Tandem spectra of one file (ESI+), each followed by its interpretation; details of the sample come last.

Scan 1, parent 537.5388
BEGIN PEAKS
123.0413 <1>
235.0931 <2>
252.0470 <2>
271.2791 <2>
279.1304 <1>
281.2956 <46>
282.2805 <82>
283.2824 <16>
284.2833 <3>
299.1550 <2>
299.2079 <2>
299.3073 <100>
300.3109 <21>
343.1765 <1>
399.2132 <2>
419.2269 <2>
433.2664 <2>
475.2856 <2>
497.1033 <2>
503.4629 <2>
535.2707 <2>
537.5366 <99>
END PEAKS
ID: Tentatively N-[2-(hexadecanoylamino)ethyl]hexadecanamide, CCCCCCCCCCCCCCCC(=O)NCCNC(=O)CCCCCCCCCCCCCCC or a related isomer (C34H68N2O2, [M+H]+). Estimated probability 0.66. RT 451 s.
Possible structures for C34H68N2O2 [M+H]+ (probability): 0.66 N-[2-(hexadecanoylamino)ethyl]hexadecanamide, CCCCCCCCCCCCCCCC(=O)NCCNC(=O)CCCCCCCCCCCCCCC; 0.34 none of these
Peaks: 281.2956: C18H37N2+; 282.2805: C18H36NO+; 299.3073: C18H39N2O+; 537.5366: C34H69N2O2+ (precursor)

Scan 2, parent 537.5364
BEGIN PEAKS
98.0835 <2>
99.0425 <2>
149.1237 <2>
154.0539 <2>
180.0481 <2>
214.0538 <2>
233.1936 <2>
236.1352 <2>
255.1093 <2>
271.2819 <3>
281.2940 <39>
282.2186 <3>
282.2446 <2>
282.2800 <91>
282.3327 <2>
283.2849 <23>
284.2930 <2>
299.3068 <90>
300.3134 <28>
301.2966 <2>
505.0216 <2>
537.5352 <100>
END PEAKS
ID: Tentatively N-[2-(hexadecanoylamino)ethyl]hexadecanamide, CCCCCCCCCCCCCCCC(=O)NCCNC(=O)CCCCCCCCCCCCCCC or a related isomer (C34H68N2O2, [M+H]+). Estimated probability 0.65. RT 452 s.
Possible structures for C34H68N2O2 [M+H]+ (probability): 0.65 N-[2-(hexadecanoylamino)ethyl]hexadecanamide, CCCCCCCCCCCCCCCC(=O)NCCNC(=O)CCCCCCCCCCCCCCC; 0.35 none of these
Peaks: 281.2940: C18H37N2+; 282.2800: C18H36NO+; 299.3068: C18H39N2O+; 537.5352: C34H69N2O2+ (precursor)

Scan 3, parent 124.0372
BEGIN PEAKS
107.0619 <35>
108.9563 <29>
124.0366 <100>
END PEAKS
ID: Best ion formula, uncertain: C4H7NNaO2+. This scan alone may not settle the call. RT 455 s.

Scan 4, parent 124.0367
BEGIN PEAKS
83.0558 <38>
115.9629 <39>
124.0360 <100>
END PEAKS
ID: Best ion formula, uncertain: C4H7NNaO2+. This scan alone may not settle the call. RT 459 s.

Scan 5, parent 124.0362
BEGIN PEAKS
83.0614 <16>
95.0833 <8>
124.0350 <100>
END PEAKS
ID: Best ion formula, uncertain: C4H7NNaO2+. This scan alone may not settle the call. RT 464 s.

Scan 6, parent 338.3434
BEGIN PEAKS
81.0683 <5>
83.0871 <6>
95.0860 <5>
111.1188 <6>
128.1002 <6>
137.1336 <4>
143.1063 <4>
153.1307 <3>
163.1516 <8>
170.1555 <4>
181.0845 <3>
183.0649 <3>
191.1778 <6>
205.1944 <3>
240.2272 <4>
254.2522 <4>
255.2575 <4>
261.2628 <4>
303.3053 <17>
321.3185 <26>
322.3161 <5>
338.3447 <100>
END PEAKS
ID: Mass differences fit H2O + NH3 to 303.3053. Small ions: 95.0860 C7H11+. No formula scored well. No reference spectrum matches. RT 469 s.

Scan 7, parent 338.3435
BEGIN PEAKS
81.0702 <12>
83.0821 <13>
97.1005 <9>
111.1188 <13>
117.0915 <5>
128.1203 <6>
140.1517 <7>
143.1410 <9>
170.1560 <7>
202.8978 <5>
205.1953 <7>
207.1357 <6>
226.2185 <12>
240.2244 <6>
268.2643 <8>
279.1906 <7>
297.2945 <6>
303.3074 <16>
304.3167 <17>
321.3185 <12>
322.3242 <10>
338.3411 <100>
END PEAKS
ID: Ion formula C22H44NO+; adduct and structure open. This scan alone may not settle the call. RT 470 s.

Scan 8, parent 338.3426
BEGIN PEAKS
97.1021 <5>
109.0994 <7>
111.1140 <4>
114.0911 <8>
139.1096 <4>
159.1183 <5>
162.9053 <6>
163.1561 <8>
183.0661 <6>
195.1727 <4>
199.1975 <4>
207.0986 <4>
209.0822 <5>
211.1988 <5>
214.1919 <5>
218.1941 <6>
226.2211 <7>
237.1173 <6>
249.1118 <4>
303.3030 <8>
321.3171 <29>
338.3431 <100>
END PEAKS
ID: Best ion formula, uncertain: C22H44NO+. This scan alone may not settle the call. RT 470 s.

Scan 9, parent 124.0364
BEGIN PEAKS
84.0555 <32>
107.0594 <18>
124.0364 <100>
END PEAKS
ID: Best ion formula, uncertain: C4H7NNaO2+. This scan alone may not settle the call. RT 471 s.

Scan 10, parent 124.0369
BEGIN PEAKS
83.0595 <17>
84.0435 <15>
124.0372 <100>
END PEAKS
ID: Best ion formula, uncertain: C4H7NNaO2+. This scan alone may not settle the call. RT 475 s.

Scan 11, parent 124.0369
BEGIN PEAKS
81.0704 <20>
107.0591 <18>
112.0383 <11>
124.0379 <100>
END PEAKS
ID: Best ion formula, uncertain: C4H7NNaO2+. This scan alone may not settle the call. RT 477 s.

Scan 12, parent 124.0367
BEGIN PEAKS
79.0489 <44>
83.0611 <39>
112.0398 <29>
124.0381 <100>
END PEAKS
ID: Best ion formula, uncertain: C4H7NNaO2+. This scan alone may not settle the call. RT 481 s.

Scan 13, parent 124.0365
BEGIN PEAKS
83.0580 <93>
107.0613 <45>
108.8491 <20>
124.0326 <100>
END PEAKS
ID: Best ion formula, uncertain: C4H7NNaO2+. This scan alone may not settle the call. RT 484 s.

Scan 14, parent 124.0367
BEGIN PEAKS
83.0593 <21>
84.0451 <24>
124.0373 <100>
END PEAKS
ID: Best ion formula, uncertain: C4H7NNaO2+. This scan alone may not settle the call. Estimated probability 0.62. RT 486 s.
Peaks: 84.0451: C4H6NO+ (loss of HNaO); 124.0373: C4H7NNaO2+ (precursor)

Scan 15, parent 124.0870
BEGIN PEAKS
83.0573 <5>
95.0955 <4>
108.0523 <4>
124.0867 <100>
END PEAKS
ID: Best ion formula, uncertain: C6H10N3+. RT 492 s.
